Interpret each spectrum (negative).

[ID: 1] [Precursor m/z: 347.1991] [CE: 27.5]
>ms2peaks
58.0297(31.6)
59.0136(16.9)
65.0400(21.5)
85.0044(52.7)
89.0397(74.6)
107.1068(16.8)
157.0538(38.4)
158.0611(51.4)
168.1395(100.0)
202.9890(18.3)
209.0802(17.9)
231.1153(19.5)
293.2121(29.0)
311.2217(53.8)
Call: Neutral losses: HCl to 311.2217. Small ions: 168.1395 C10H18NO-, 89.0397 C7H5-, 58.0297 C2H4NO-.

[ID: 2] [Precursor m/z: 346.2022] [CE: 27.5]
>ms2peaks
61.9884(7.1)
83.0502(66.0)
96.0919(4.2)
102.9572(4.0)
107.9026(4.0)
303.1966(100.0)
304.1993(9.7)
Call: Neutral losses: HNCO to 303.1966. Peaks explained: 303.1966 C19H27O3-, 83.0502 C5H7O-. Ion formula probably C20H28NO4-.

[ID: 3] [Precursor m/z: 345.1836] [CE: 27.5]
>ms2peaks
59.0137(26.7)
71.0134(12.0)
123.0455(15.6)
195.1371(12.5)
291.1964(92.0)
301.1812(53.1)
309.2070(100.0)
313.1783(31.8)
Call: Neutral losses: HCl to 309.2070. Fragments: 309.2070 C18H29O4-, 291.1964 C18H27O3-, 123.0455 C7H7O2-, 59.0137 C2H3O2-. C18H30ClO4-; most likely C18H30O4 as [M+Cl]-. No structure assigned.

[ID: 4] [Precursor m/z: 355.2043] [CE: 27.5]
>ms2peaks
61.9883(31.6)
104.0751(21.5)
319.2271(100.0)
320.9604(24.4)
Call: Neutral losses: HCl to 319.2271. Ion formula probably C20H32ClO3-.

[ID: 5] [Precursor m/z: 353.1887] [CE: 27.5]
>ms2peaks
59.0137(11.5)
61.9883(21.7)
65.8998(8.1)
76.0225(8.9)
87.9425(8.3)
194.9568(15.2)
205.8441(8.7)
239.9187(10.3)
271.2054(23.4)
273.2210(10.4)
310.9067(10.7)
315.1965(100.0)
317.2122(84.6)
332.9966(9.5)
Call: Neutral losses: HCl to 317.2122. Fragments: 317.2122 C20H29O3-, 59.0137 C2H3O2-. The ion is C20H30ClO3-. Some main peaks are unassigned, so the spectrum may be mixed.

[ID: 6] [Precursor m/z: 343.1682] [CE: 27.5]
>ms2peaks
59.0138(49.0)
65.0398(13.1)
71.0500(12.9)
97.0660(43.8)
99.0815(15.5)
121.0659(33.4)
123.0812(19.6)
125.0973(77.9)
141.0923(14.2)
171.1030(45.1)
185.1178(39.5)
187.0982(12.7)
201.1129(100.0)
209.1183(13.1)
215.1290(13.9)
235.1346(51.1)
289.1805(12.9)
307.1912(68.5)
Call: Neutral losses: HCl to 307.1912. Main product ions: 201.1129 C10H17O4-, 125.0973 C8H13O-. C18H28ClO4-; most likely C18H28O4 as [M+Cl]-. No structure assigned.

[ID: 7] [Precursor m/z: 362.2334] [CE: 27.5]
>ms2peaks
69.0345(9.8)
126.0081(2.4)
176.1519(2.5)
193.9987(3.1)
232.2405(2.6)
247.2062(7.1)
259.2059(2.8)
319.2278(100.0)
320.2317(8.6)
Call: Neutral losses: HNCO to 319.2278. Assigned ions: 319.2278 C20H31O3-, 69.0345 C4H5O-. Ion formula probably C21H32NO4-.

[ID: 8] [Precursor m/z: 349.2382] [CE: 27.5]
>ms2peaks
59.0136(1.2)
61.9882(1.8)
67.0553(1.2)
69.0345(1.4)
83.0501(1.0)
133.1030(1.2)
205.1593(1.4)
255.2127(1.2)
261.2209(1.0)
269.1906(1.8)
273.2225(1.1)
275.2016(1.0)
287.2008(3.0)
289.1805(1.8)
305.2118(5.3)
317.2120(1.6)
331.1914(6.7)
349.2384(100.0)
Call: Neutral losses: CH4O to 317.2120. Fragment formulas: 305.2118 C19H29O3-, 289.1805 C18H25O3-, 269.1906 C19H25O-. The ion is C21H33O4-.

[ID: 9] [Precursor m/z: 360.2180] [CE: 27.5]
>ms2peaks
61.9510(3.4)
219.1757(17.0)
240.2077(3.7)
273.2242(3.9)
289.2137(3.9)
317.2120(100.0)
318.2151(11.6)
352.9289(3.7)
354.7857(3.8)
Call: Neutral losses: HNCO to 317.2120. Candidate ion formulas, none certain: C21H30NO4- (49% of fragment height). Top candidate: [M-H]- of C21H31NO4. Assuming C21H30NO4-: peaks explained: 317.2120 C20H29O3-, 219.1757 C15H23O-.

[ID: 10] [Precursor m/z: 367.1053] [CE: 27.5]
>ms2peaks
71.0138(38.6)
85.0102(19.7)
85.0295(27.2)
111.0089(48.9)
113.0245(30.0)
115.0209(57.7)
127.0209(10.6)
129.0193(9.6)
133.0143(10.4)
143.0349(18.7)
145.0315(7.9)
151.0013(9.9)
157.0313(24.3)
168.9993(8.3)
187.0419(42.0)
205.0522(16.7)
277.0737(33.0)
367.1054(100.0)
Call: Neutral losses: C6H10O5 to 205.0522, C6H12O6 to 187.0419. Small ions: 113.0245 C5H5O3-, 111.0089 C5H3O3-, 71.0138 C3H3O2-.

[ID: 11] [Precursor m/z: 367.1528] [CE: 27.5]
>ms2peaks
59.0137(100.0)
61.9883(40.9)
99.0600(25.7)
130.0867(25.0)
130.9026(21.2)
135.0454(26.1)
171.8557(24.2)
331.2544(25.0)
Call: Small ions: 59.0137 C2H3O2-.

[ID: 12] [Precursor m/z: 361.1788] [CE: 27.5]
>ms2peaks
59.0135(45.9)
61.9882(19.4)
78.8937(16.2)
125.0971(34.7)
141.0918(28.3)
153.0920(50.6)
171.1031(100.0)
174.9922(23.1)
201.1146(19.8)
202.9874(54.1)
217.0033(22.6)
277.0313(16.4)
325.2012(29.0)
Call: Assigned ions: 171.1031 C9H15O3-, 153.0920 C9H13O2-, 141.0918 C8H13O2-, 125.0971 C8H13O-, 59.0135 C2H3O2-. Ion formula probably C18H30ClO5-.

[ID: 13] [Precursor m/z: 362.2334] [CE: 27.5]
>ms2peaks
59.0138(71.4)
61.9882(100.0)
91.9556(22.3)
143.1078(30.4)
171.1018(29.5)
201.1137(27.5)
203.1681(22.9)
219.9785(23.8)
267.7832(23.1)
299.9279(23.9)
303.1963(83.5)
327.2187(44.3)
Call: Fragment formulas: 303.1963 C19H27O3-, 201.1137 C10H17O4-, 143.1078 C8H15O2-, 59.0138 C2H3O2-. Ion formula probably C21H32NO4-.

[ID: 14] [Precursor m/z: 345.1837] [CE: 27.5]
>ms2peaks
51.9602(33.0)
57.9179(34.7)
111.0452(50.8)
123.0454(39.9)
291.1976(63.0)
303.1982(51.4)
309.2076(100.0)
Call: Neutral losses: HCl to 309.2076. Peaks explained: 309.2076 C18H29O4-, 291.1976 C18H27O3-. C18H30ClO4-; most likely C18H30O4 as [M+Cl]-. No structure assigned.

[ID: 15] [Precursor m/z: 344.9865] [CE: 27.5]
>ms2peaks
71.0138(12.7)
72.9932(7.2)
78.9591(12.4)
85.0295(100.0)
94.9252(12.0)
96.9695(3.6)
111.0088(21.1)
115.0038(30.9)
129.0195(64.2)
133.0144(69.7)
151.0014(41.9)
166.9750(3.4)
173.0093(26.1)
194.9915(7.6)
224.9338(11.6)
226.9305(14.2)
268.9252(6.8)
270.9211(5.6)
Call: Candidate ion formulas, none certain: C8H10O13P- (69% of fragment height). Top candidate: [M-H]- of C8H11O13P. Assuming C8H10O13P-: assigned ions: 133.0144 C4H5O5-, 129.0195 C5H5O4-, 85.0295 C4H5O2-.

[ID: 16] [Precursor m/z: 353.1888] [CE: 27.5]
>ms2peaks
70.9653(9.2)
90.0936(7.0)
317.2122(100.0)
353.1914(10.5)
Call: Neutral losses: HCl to 317.2122. The ion is C20H30ClO3-.
Candidates for C20H30O3 [M+Cl]-, with the chance of each: 0.28 Oxymesterone, CC12CCC(=O)C(O)=C1CCC1C2CCC2(C)C1CCC2(C)O; 0.05 Steviol, C=C1CC23CCC4C(C)(C(=O)O)CCCC4(C)C2CCC1(O)C3; 0.67 something else

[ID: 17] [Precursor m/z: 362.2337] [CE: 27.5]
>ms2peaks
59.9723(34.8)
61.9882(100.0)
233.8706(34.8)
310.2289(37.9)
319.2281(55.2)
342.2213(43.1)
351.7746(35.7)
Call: Neutral losses: HNCO to 319.2281. Ion formula probably C21H32NO4-.

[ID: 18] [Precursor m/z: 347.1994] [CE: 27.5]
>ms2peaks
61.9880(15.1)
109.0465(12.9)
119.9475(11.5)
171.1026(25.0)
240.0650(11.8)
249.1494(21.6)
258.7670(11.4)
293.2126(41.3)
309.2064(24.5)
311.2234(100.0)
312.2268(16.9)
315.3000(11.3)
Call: Neutral losses: HCl to 311.2234. Fragments: 311.2234 C18H31O4-, 293.2126 C18H29O3-. Ion formula probably C18H32ClO4-.

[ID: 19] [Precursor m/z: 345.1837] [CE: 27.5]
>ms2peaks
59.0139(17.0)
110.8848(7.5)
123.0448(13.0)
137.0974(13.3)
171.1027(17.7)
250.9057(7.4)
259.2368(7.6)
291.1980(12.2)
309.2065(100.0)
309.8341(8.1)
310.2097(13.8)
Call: Neutral losses: HCl to 309.2065. Main product ions: 171.1027 C9H15O3-, 137.0974 C9H13O-, 123.0448 C7H7O2-, 59.0139 C2H3O2-. C18H30ClO4-; most likely C18H30O4 as [M+Cl]-. No structure assigned.

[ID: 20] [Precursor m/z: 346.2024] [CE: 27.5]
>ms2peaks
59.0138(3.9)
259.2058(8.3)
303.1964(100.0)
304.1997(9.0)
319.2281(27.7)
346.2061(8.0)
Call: Neutral losses: HNCO to 303.1964. Ion formula probably C20H28NO4-.

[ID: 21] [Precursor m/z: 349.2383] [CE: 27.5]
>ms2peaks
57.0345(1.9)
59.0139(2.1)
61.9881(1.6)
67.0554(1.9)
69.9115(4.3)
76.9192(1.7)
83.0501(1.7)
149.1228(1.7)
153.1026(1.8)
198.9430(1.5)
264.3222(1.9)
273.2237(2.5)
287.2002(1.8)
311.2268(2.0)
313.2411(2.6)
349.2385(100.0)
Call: Peaks explained: 273.2237 C19H29O-, 59.0139 C2H3O2-. The ion is C21H33O4-.

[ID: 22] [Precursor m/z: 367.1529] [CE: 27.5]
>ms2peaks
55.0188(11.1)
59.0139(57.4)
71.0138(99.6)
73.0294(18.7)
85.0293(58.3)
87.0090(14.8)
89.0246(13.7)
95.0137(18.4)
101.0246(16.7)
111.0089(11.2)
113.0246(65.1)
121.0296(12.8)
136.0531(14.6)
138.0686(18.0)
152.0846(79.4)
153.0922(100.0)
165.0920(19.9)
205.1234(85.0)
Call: Candidate ion formulas, none certain: C15H28O8P- (97% of fragment height). Assuming C15H28O8P-: fragments: 205.1234 C13H17O2-, 153.0922 C9H13O2-, 113.0246 C5H5O3-, 71.0138 C3H3O2-.

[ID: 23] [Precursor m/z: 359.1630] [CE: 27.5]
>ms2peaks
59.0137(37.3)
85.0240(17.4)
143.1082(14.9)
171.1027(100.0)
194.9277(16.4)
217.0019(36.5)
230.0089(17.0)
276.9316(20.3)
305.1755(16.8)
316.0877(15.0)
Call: Small ions: 171.1027 C9H15O3-, 143.1082 C8H15O2-, 59.0137 C2H3O2-.

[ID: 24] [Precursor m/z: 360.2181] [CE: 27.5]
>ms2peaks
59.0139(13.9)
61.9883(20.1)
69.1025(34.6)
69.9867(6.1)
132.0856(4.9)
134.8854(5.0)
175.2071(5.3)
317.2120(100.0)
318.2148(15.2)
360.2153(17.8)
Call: Neutral losses: HNCO to 317.2120. Small ions: 59.0139 C2H3O2-.

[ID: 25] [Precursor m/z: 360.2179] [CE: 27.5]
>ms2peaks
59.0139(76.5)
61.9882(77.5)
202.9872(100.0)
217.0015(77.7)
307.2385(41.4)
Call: Ion formula probably C21H30NO4-. Some main peaks are unassigned, so the spectrum may be mixed.

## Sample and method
Source given for the study: Sagittaria trifolia
MS platform: Q Exactive
Study: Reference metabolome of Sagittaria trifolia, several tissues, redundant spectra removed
